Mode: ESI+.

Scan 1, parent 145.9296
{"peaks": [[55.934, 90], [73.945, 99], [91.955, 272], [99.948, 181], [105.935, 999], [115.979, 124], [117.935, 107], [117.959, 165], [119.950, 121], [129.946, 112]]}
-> Reads as inorganic or metal-containing ion. Confidence 0.80. RT 3.3 min.

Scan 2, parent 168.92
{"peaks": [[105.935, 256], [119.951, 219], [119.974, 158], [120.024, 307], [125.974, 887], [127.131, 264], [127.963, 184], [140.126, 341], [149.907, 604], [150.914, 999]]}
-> Reads as inorganic or metal-containing ion. Confidence 0.80. RT 4.7 min.

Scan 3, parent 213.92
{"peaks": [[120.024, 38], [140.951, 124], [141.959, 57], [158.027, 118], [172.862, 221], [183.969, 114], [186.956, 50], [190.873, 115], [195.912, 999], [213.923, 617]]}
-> Reads as inorganic or metal-containing ion. Confidence 0.80. RT 3.4 min.

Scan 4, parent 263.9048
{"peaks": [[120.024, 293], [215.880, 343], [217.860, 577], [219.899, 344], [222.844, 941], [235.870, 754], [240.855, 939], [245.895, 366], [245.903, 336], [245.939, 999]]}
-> Reads as inorganic or metal-containing ion. Confidence 0.80. RT 4.0 min.

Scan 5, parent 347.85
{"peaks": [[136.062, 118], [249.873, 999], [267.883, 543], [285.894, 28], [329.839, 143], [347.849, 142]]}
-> Reads as inorganic or metal-containing ion. Confidence 0.80. RT 6.8 min.

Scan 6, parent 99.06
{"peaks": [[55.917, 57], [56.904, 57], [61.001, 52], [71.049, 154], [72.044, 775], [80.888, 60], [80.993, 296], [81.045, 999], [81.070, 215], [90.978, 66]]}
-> No confident formula. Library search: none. RT 3.0 min.

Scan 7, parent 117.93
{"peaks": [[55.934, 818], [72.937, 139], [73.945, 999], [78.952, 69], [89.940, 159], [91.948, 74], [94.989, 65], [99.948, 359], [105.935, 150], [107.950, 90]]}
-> Reads as inorganic or metal-containing ion. Confidence 0.80. RT 4.4 min.

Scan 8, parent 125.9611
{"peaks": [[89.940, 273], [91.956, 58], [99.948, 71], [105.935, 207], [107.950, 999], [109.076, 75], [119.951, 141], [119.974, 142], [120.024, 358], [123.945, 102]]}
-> No confident formula. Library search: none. RT 3.7 min.

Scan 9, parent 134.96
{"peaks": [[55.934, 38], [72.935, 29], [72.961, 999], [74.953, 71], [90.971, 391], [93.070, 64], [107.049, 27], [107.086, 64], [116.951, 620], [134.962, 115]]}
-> Reads as inorganic or metal-containing ion. Confidence 0.80. RT 5.1 min.

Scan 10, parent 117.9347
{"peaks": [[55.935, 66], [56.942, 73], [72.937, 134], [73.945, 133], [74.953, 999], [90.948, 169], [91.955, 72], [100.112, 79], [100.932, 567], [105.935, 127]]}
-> Reads as inorganic or metal-containing ion. Confidence 0.80. RT 3.6 min.

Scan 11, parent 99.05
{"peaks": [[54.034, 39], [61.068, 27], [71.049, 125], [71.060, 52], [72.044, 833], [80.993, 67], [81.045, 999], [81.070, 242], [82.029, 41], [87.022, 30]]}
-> No confident formula. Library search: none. RT 4.7 min.

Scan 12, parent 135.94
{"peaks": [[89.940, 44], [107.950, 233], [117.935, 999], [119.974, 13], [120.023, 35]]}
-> Reads as inorganic or metal-containing ion. Confidence 0.80. RT 5.3 min.

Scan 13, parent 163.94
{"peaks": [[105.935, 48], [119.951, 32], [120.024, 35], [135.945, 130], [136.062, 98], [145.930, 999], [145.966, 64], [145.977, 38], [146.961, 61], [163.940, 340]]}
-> Reads as inorganic or metal-containing ion. Confidence 0.80. RT 4.5 min.

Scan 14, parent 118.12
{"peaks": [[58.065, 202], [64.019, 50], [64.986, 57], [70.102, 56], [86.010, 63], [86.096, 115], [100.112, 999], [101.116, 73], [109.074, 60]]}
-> Fragments with one fitting formula: 58.065 C3H8N+. No confident formula. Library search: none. RT 6.2 min.

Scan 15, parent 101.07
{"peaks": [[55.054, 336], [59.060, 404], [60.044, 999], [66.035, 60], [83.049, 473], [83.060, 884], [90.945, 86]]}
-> Fragments with one fitting formula: 83.060 C4H7N2+, 60.044 C2H6NO+, 59.060 C2H7N2+, 55.054 C4H7+. No confident formula. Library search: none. RT 3.2 min.

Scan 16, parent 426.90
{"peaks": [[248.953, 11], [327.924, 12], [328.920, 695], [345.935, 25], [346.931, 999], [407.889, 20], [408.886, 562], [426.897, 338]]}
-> Reads as inorganic or metal-containing ion. Confidence 0.80. RT 7.4 min.

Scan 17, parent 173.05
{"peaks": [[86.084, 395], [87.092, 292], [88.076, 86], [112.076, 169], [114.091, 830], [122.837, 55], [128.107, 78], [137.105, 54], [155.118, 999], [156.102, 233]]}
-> No confident formula. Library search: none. RT 7.0 min.

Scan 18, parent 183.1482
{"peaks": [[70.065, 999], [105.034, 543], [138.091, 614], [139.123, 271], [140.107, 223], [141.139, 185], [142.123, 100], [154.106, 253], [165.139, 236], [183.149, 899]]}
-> Fragments with one fitting formula: 165.139 C10H17N2+, 142.123 C8H16NO+, 141.139 C8H17N2+, 139.123 C8H15N2+, 70.065 C4H8N+. Often a marker: 70.065 (proline immonium); isomers are possible. No confident formula. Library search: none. RT 5.8 min.

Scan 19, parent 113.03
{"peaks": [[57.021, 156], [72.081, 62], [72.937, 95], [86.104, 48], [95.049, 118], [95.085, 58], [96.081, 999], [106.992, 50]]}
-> No confident formula. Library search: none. RT 3.1 min.

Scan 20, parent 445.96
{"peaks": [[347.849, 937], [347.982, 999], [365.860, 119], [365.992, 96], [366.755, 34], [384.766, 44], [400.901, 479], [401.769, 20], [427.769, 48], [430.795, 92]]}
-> Reads as inorganic or metal-containing ion. Confidence 0.80. RT 7.3 min.

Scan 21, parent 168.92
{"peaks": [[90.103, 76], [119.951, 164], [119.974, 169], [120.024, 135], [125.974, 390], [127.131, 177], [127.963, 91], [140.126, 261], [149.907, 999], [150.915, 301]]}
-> Reads as inorganic or metal-containing ion. Confidence 0.80. RT 4.1 min.

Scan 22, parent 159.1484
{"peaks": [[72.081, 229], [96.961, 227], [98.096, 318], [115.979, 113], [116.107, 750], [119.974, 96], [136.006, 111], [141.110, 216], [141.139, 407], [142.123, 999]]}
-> Fragments with one fitting formula: 141.139 C8H17N2+, 98.096 C6H12N+, 72.081 C4H10N+. No confident formula. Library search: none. RT 5.6 min.

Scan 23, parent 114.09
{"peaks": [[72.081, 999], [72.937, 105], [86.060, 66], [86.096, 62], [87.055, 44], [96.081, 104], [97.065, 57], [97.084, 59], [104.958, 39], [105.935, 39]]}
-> Fragments with one fitting formula: 96.081 C6H10N+, 86.096 C5H12N+, 86.060 C4H8NO+, 72.081 C4H10N+. No confident formula. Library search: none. RT 3.6 min.

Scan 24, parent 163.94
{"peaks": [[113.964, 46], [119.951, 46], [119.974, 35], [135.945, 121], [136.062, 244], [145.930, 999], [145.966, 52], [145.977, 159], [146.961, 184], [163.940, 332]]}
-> Reads as inorganic or metal-containing ion. Confidence 0.80. RT 3.2 min.

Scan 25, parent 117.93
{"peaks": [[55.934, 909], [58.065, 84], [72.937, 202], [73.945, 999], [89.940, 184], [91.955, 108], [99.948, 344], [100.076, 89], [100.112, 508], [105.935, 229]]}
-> Reads as inorganic or metal-containing ion. Confidence 0.80. RT 3.4 min.

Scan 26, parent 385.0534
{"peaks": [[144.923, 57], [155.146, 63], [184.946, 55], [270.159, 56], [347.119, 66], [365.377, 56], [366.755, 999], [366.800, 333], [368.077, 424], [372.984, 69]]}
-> Reads as inorganic or metal-containing ion. This scan alone may not settle the call. Confidence 0.77. RT 7.2 min.

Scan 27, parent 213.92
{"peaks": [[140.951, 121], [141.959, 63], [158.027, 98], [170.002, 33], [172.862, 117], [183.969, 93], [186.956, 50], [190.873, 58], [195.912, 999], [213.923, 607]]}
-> Reads as inorganic or metal-containing ion. Confidence 0.80. RT 4.5 min.

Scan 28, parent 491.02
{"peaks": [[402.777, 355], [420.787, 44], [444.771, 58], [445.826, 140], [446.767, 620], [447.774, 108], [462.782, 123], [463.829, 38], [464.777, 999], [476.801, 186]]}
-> Reads as inorganic or metal-containing ion. Confidence 0.80. RT 7.2 min.

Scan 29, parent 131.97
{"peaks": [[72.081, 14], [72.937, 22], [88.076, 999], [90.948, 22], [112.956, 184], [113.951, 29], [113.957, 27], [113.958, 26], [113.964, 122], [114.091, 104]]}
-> Reads as inorganic or metal-containing ion. Confidence 0.80. RT 3.3 min.

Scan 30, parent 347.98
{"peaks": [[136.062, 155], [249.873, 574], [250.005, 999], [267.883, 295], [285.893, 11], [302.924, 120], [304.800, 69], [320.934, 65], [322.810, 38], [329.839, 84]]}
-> No confident formula. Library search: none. RT 7.3 min.

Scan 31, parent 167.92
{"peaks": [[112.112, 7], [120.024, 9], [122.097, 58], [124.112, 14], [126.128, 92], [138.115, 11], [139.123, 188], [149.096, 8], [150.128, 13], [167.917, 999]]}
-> No confident formula. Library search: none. RT 4.6 min.

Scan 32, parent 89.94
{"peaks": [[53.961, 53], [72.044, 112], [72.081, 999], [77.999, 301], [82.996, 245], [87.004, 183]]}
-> No confident formula. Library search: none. RT 4.9 min.

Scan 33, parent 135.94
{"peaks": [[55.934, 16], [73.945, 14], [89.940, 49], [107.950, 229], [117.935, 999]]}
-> Reads as inorganic or metal-containing ion. Confidence 0.80. RT 4.7 min.

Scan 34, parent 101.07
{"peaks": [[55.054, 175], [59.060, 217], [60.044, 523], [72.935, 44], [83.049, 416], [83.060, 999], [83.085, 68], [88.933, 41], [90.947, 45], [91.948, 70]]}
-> Fragments with one fitting formula: 83.060 C4H7N2+, 60.044 C2H6NO+, 59.060 C2H7N2+, 55.054 C4H7+. No confident formula. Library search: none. RT 3.8 min.

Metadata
Source given for the study: environmental samples
Mass spectrometer: LTQ Orbitrap Velos Pro
Health: hydraulic fracturing unimpacted
Microcosm type: biotic
Time: day 7
Treatment: DBNPA biocide
Setting: West Elk stream
Material: stream water
Project: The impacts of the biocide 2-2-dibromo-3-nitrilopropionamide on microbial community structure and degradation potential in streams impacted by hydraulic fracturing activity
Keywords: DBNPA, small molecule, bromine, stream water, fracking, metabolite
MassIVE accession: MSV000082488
